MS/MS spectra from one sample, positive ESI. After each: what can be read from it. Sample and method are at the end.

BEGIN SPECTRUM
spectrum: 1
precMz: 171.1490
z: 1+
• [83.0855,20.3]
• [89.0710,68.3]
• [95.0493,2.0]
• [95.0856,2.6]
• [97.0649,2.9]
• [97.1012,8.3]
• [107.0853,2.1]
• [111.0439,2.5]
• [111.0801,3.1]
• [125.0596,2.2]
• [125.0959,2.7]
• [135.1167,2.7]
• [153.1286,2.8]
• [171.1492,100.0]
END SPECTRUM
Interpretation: Formula: undetermined. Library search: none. tR 0.2 min.

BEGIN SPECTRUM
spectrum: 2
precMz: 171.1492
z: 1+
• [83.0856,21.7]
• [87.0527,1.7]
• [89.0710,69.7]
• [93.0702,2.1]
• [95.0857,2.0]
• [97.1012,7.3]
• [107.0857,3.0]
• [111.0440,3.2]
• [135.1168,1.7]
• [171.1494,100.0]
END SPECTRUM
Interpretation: Formula: undetermined. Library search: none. tR 0.3 min.

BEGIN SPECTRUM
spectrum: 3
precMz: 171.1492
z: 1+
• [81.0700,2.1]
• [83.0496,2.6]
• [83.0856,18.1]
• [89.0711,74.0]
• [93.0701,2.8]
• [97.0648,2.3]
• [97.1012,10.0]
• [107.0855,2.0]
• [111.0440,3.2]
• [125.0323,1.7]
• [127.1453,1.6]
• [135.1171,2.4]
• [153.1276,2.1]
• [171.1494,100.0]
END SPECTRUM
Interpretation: Formula: undetermined. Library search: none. tR 0.4 min.

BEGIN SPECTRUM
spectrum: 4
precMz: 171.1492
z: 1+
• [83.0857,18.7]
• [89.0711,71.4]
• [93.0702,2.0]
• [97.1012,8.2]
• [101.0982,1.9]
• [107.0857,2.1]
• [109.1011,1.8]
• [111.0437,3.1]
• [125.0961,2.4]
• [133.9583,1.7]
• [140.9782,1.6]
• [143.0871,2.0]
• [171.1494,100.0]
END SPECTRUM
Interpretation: Formula: undetermined. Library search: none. tR 0.4 min.

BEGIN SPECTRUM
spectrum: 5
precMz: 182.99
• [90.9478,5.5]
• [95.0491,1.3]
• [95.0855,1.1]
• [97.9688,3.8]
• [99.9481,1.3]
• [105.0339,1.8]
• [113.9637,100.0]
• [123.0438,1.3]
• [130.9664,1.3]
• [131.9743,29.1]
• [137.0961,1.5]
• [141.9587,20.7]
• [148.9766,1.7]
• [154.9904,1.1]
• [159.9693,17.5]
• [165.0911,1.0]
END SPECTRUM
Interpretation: Likely inorganic or metal-containing ion. tR 0.5 min.

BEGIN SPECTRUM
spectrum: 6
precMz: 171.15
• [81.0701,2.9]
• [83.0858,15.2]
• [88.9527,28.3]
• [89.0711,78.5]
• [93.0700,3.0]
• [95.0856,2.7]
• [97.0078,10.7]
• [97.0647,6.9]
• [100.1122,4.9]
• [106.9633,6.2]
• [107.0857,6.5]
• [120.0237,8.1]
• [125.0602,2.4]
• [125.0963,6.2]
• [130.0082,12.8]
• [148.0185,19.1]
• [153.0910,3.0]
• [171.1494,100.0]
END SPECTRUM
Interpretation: Formula: undetermined. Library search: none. tR 0.6 min.

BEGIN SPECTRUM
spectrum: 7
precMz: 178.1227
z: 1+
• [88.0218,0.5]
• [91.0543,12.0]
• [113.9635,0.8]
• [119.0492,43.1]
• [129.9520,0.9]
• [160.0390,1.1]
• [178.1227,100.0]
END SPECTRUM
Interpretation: Formula: undetermined. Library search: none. tR 0.6 min.

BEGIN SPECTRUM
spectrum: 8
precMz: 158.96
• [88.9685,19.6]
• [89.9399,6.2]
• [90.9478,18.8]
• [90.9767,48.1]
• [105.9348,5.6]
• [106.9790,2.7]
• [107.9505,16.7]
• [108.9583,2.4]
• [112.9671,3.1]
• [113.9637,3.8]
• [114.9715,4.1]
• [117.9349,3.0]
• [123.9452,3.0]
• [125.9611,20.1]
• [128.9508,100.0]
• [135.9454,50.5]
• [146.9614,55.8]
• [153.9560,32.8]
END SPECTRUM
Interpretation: Likely inorganic or metal-containing ion. tR 0.6 min.

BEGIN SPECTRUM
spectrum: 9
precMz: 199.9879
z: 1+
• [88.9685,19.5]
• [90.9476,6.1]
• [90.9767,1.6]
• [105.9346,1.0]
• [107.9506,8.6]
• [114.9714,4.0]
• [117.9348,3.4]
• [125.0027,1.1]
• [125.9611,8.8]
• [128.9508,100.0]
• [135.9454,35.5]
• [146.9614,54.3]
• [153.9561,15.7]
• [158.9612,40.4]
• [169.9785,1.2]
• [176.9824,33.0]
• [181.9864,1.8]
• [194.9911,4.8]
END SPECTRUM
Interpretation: Likely inorganic or metal-containing ion. tR 0.6 min.

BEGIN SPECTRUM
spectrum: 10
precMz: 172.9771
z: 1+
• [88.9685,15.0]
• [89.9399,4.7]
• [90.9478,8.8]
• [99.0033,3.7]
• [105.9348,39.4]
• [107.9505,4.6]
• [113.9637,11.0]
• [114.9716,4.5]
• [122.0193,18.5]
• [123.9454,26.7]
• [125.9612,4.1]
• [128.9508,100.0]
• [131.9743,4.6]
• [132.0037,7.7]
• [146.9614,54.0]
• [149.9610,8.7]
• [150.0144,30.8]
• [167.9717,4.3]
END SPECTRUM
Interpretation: Likely inorganic or metal-containing ion. tR 0.7 min.

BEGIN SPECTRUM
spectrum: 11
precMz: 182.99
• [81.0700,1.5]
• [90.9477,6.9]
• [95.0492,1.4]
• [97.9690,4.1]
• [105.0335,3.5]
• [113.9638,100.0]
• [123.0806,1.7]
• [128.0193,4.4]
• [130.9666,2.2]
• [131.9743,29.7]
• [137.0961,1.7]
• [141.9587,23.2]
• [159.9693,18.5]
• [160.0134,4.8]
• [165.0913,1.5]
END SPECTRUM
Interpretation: Likely inorganic or metal-containing ion. tR 0.7 min.

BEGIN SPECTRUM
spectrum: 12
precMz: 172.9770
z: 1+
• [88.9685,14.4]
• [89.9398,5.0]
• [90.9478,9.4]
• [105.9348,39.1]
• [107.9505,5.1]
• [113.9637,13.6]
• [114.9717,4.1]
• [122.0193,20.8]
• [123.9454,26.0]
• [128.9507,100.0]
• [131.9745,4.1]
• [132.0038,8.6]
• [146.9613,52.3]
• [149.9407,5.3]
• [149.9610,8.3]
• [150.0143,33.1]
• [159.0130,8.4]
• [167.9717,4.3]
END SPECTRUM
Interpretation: Likely inorganic or metal-containing ion. tR 0.7 min.

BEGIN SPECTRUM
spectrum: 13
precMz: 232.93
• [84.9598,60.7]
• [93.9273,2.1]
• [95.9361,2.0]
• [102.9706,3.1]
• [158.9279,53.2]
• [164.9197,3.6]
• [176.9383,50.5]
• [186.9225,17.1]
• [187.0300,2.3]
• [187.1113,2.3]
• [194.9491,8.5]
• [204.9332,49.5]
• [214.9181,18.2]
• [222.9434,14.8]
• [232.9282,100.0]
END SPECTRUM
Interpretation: Likely inorganic or metal-containing ion. tR 0.7 min.

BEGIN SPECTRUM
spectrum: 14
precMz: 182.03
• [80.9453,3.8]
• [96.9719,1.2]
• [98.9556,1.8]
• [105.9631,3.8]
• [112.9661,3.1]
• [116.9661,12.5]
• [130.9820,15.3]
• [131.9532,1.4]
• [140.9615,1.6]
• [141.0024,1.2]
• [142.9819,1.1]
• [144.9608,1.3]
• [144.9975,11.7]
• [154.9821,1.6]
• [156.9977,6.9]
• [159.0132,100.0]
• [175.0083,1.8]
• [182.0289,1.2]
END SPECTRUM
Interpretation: Likely inorganic or metal-containing ion. This scan alone may not settle the call. tR 0.8 min.

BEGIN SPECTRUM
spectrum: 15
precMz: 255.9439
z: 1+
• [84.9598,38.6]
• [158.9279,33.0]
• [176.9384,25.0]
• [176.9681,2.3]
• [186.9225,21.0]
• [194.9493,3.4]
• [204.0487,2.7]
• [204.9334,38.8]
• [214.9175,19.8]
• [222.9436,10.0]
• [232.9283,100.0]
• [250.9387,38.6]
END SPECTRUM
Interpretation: Likely inorganic or metal-containing ion. tR 0.8 min.

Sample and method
MS platform: Q Exactive
Run type: blank
Project: Coral Reef DOM - HRAMP
MassIVE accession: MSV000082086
